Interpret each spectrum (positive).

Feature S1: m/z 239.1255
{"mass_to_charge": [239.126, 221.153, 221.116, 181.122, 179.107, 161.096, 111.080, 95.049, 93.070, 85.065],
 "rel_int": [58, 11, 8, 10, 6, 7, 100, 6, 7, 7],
 "ion": ["precursor", "", "", "C11H17O2+", "C11H15O2+", "C11H13O+", "C7H11O+", "C6H7O+", "C7H9+", "C5H9O+"]}
What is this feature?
Ion formula probably C11H20NaO4+. Another ion of the same compound would help confirm this. tR 4.2 min.

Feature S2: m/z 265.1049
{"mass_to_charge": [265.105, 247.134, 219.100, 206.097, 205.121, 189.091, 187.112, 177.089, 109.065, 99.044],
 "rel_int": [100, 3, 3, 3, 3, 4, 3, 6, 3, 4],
 "ion": ["precursor", "", "C11H16NaO3+", "", "", "C12H13O2+", "", "C9H14NaO2+", "C7H9O+", "C5H7O2+"]}
Identity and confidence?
Ion C12H18NaO5+, likely [M+Na]+ of C12H18O5; structure open. tR 4.2 min.

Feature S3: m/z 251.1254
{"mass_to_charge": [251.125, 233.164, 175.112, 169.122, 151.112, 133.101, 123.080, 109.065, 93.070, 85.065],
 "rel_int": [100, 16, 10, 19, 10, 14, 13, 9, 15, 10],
 "ion": ["precursor", "", "C12H15O+", "C10H17O2+", "C10H15O+", "", "", "C7H9O+", "C7H9+", "C5H9O+"]}
What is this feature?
Ion C12H20NaO4+, likely [M+Na]+ of C12H20O4; structure open. tR 4.1 min.

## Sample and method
Source given for the study: environmental samples
Mass spectrometer: Q Exactive
Preparation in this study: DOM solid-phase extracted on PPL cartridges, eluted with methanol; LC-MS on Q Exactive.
Study design: Non-targeted metabolomics of dissolved organic matter extracted from seawater of a Patagonian fjord. Samples were taken at several stations and depths.
Sample: extract: PPL solid-phase extraction, methanol; setting: water depth 2 m; material: seawater dissolved organic matter (PPL extract)
Project: DOM - Patagonia Fjord
Accession: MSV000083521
